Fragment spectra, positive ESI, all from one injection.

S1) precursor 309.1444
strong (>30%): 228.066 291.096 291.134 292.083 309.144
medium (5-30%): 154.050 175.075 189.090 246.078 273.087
Composition C15H21N2O5+; not identified further. A better scan would help confirm this. Estimated probability 0.92. Retention time: 2.4 min.
Assigned peaks: 154.050 = C7H8NO3+ | 228.066 = C13H10NO3+ loss of C2H11NO2 | 246.078 = C13H12NO4+ loss of C2H9NO | 309.144 = C15H21N2O5+ precursor

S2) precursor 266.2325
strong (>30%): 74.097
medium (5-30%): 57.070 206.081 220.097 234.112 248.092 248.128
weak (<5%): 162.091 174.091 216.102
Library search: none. No formula scored well. Small ions: 74.097 C4H12N+, 57.070 C4H9+. Retention time: 2.6 min.

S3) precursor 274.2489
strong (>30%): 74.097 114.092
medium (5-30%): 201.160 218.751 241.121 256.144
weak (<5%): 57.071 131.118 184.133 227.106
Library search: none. Candidate ion formulas, none certain: C14H32N3O2+ 0.53. The first would be C14H31N3O2 as [M+H]+. Assuming C14H32N3O2+: peaks explained: 201.160 C10H21N2O2+, 131.118 C6H15N2O+, 114.092 C6H12NO+, 74.097 C4H12N+. Retention time: 2.4 min.

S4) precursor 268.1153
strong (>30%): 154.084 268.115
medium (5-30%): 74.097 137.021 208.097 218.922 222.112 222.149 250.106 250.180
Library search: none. Candidate ion formulas, none certain: C11H17F3NO3+ 0.11. Neutral losses: H2O to 250.106, CH2O2 to 222.112. Small ions: 74.097 C4H12N+. Retention time: 2.6 min.

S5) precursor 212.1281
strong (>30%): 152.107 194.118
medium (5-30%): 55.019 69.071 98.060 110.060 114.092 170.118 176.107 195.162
Likely formula C11H17NO3 ([M+H]+, ion C11H18NO3+). Estimated probability 0.86. Retention time: 2.6 min.
Assigned peaks: 55.019 = C3H3O+ | 69.071 = C5H9+ | 98.060 = C5H8NO+ | 110.060 = C6H8NO+ | 114.092 = C6H12NO+ loss of C5H6O2 | 152.107 = C9H14NO+ loss of C2H4O2 | 170.118 = C9H16NO2+ loss of C2H2O | 176.107 = C11H14NO+ loss of 2 H2O | 194.118 = C11H16NO2+ loss of H2O
Ranked candidates for C11H17NO3 [M+H]+: 6-(pent-4-ynoylamino)hexanoic acid, C#CCCC(=O)NCCCCCC(=O)O: 0.18 | other: 0.82

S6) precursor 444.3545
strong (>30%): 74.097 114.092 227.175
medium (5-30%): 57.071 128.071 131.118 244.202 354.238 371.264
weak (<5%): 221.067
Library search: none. No formula scored well. Small ions: 131.118 C6H15N2O+, 128.071 C6H10NO2+, 114.092 C6H12NO+, 74.097 C4H12N+. Retention time: 2.6 min.

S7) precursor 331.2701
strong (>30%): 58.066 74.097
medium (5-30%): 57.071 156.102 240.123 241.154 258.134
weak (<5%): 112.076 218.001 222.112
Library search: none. No formula scored well. Small ions: 156.102 C8H14NO2+, 74.097 C4H12N+. Retention time: 2.3 min.

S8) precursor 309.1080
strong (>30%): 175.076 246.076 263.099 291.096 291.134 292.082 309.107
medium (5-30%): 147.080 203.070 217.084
Best ion formula, uncertain: C14H17N2O6+. Estimated probability 0.89. Retention time: 2.4 min.
Assigned peaks: 147.080 = C10H11O+ | 175.076 = C11H11O2+ | 246.076 = C13H12NO4+ loss of CH5NO2 | 292.082 = C14H14NO6+ loss of NH3 | 309.107 = C14H17N2O6+ precursor

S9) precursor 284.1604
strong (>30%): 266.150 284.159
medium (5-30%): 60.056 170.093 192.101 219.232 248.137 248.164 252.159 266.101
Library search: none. No formula scored well. Neutral losses: H2O to 266.150. Small ions: 170.093 C7H12N3O2+. Retention time: 2.3 min.

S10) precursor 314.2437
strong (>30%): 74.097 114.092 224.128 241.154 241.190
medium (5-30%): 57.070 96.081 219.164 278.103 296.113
Best ion formula, uncertain: C16H32N3O3+. Estimated probability 0.55. Retention time: 2.5 min.
Assigned peaks: 57.070 = C4H9+ | 74.097 = C4H12N+ | 96.081 = C6H10N+ | 114.092 = C6H12NO+

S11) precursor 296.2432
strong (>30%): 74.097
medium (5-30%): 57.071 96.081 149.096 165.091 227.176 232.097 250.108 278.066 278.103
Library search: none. No formula scored well. Small ions: 96.081 C6H10N+, 74.097 C4H12N+. Retention time: 2.4 min.

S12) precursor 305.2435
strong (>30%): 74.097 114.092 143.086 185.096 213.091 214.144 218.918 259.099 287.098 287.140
Best ion formula, uncertain: C15H33N2O4+. A better scan would help confirm this. Retention time: 2.5 min.

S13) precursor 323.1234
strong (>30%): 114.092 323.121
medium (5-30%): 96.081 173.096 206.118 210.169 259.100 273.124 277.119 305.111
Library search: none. No formula scored well. Neutral losses: CH2O2 to 277.119. Small ions: 114.092 C6H12NO+, 96.081 C6H10N+. Retention time: 2.3 min.

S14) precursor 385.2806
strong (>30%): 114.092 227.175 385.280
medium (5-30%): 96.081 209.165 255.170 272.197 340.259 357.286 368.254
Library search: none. No formula scored well. Neutral losses: CH3NO to 340.259. Small ions: 114.092 C6H12NO+, 96.081 C6H10N+. Retention time: 2.3 min.

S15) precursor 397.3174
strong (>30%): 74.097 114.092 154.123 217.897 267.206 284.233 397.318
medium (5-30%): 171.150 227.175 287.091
Likely formula C21H40N4O3 ([M+H]+, ion C21H41N4O3+). Estimated probability 0.86. Retention time: 2.6 min.
Assigned peaks: 74.097 = C4H12N+ | 114.092 = C6H12NO+ | 154.123 = C9H16NO+ | 171.150 = C9H19N2O+ | 284.233 = C15H30N3O2+ | 397.318 = C21H41N4O3+ precursor

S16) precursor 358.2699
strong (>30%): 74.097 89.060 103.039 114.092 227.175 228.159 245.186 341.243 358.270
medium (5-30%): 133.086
Tentatively 6-[6-(6-aminohexanoylamino)hexanoylamino]hexanoic acid, NCCCCCC(=O)NCCCCCC(=O)NCCCCCC(=O)O or a related isomer (C18H35N3O4, [M+H]+). Estimated probability 0.50. Retention time: 2.6 min.
Assigned peaks: 74.097 = C4H12N+ | 103.039 = C4H7O3+ | 114.092 = C6H12NO+ | 227.175 = C12H23N2O2+ | 228.159 = C12H22NO3+ | 245.186 = C12H25N2O3+ | 358.270 = C18H36N3O4+ precursor
Ranked candidates for C18H35N3O4 [M+H]+: 6-[6-(6-aminohexanoylamino)hexanoylamino]hexanoic acid, NCCCCCC(=O)NCCCCCC(=O)NCCCCCC(=O)O: 0.43 | other: 0.57

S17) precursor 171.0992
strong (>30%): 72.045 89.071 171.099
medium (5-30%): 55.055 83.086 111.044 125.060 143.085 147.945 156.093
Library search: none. No formula scored well. Small ions: 125.060 C7H9O2+, 111.044 C6H7O2+. Retention time: 2.4 min.

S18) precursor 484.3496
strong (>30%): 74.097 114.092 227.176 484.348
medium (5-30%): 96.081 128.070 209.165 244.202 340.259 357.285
Best ion formula, uncertain: C24H46N5O5+. Estimated probability 0.67. Retention time: 2.6 min.
Assigned peaks: 74.097 = C4H12N+ | 96.081 = C6H10N+ | 114.092 = C6H12NO+ | 128.070 = C6H10NO2+ | 209.165 = C12H21N2O+ | 227.176 = C12H23N2O2+ | 340.259 = C18H34N3O3+ | 484.348 = C24H46N5O5+ precursor

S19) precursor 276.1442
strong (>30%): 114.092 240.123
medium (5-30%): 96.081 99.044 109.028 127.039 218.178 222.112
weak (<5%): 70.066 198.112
Likely formula C12H21NO6 ([M+H]+, ion C12H22NO6+). Estimated probability 0.85. Retention time: 2.6 min.
Assigned peaks: 96.081 = C6H10N+ | 99.044 = C5H7O2+ | 109.028 = C6H5O2+ | 114.092 = C6H12NO+ | 127.039 = C6H7O3+ | 222.112 = C12H16NO3+ loss of 3 H2O | 240.123 = C12H18NO4+ loss of 2 H2O

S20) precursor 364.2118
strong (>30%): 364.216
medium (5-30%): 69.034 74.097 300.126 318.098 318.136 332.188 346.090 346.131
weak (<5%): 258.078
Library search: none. Candidate ion formulas, none certain: C20H30NO5+ 0.43. Neutral losses: CH4O to 332.188. Small ions: 74.097 C4H12N+. Retention time: 2.4 min.

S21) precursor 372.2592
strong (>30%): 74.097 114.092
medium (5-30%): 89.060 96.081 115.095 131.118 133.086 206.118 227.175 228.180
Composition C16H38NO8+; not identified further. A better scan would help confirm this. Estimated probability 0.95. Retention time: 2.5 min.
Assigned peaks: 89.060 = C4H9O2+ | 133.086 = C6H13O3+

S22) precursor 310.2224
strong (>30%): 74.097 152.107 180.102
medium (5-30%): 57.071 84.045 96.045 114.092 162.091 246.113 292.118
Best ion formula, uncertain: C14H32NO6+. Estimated probability 0.53. Retention time: 2.5 min.
Assigned peaks: 57.071 = C4H9+ | 74.097 = C4H12N+ | 84.045 = C4H6NO+ | 96.045 = C5H6NO+ | 114.092 = C6H12NO+ | 152.107 = C9H14NO+ | 162.091 = C10H12NO+

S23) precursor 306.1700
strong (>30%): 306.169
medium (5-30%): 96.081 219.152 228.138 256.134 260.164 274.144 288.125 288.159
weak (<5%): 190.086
Likely formula C17H23NO4 ([M+H]+, ion C17H24NO4+). Retention time: 2.4 min.

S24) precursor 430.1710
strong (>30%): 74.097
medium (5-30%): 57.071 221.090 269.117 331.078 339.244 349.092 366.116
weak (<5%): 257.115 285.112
Best ion formula, uncertain: C19H28NO10+. Another ion of the same compound would help confirm this. Estimated probability 0.60. Retention time: 2.5 min.
Assigned peaks: 57.071 = C4H9+ | 269.117 = C17H17O3+ | 285.112 = C17H17O4+

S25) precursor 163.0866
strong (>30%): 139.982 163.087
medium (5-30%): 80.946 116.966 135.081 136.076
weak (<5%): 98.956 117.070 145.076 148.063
Best ion formula, uncertain: C9H11N2O+. Retention time: 2.4 min.

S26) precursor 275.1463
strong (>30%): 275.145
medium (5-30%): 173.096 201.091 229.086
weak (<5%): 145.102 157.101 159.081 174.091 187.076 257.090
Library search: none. No formula scored well. Small ions: 157.101 C12H13+, 145.102 C11H13+. Retention time: 2.3 min.

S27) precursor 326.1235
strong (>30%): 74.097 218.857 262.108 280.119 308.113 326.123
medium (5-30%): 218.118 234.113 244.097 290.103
Likely formula C15H19NO7 ([M+H]+, ion C15H20NO7+). Estimated probability 0.89. Retention time: 2.5 min.
Assigned peaks: 74.097 = C4H12N+ | 218.118 = C13H16NO2+ | 234.113 = C13H16NO3+ loss of C2H4O4 | 244.097 = C14H14NO3+ loss of CH6O4 | 262.108 = C14H16NO4+ loss of CH2O2 + H2O | 280.119 = C14H18NO5+ loss of CH2O2 | 290.103 = C15H16NO5+ loss of 2 H2O | 308.113 = C15H18NO6+ loss of H2O | 326.123 = C15H20NO7+ precursor

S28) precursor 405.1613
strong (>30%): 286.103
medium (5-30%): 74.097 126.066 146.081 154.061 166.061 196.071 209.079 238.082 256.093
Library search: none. No formula scored well. Small ions: 126.066 C5H8N3O+, 74.097 C4H12N+. Retention time: 2.3 min.

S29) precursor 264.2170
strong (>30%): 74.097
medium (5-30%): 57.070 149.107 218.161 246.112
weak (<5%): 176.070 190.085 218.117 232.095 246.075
Best ion formula, uncertain: C13H30NO4+. Estimated probability 0.72. Retention time: 2.4 min.
Assigned peaks: 57.070 = C4H9+ | 74.097 = C4H12N+

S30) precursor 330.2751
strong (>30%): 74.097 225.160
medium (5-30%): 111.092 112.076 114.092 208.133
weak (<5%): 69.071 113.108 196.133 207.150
Best ion formula, uncertain: C17H36N3O3+. Another ion of the same compound would help confirm this. Much of the strong signal is not assigned to this ion. Retention time: 2.3 min.

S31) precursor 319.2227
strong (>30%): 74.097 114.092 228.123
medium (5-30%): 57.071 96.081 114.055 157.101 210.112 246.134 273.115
Likely formula C15H27NO5 ([M+NH4]+, ion C15H31N2O5+). Estimated probability 0.80. Retention time: 2.6 min.
Assigned peaks: 57.071 = C4H9+ | 74.097 = C4H12N+ | 96.081 = C6H10N+ | 114.055 = C5H8NO2+ | 114.092 = C6H12NO+ | 157.101 = C12H13+ | 246.134 = C11H20NO5+ loss of C4H11N
Ranked candidates for C15H27NO5 [M+NH4]+: CC(C)(C)OC(=O)CCCC(=O)NCCCCCC(=O)O: 0.10 | other: 0.90

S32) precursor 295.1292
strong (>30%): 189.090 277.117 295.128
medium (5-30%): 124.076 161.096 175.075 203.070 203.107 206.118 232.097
Composition C14H19N2O5+; not identified further. A better scan would help confirm this. Estimated probability 0.95. Retention time: 2.4 min.
Assigned peaks: 124.076 = C7H10NO+ | 161.096 = C11H13O+ | 175.075 = C11H11O2+ | 203.070 = C12H11O3+ loss of C2H8N2O2 | 203.107 = C13H15O2+ loss of CH4N2O3 | 206.118 = C12H16NO2+ loss of C2H3NO3 | 232.097 = C13H14NO3+ loss of CH5NO2 | 295.128 = C14H19N2O5+ precursor

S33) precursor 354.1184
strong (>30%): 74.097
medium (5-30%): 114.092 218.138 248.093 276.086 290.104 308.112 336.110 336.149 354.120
Best ion formula, uncertain: C16H20NO8+. A better scan would help confirm this. Estimated probability 0.77. Retention time: 2.5 min.
Assigned peaks: 74.097 = C4H12N+ | 114.092 = C6H12NO+ | 248.093 = C13H14NO4+ | 290.104 = C15H16NO5+ loss of CH2O2 + H2O | 336.110 = C16H18NO7+ loss of H2O | 354.120 = C16H20NO8+ precursor

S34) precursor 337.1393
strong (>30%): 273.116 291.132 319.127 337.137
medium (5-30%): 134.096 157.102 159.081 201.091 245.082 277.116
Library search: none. No formula scored well. Small ions: 157.102 C12H13+. Retention time: 2.5 min.

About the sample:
Source given for the study: environmental samples
Instrument: Q Exactive
Material: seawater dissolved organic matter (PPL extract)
Method: LC-MS/MS positive mode, Q Exactive
Setting: CTD cast seawater
Study: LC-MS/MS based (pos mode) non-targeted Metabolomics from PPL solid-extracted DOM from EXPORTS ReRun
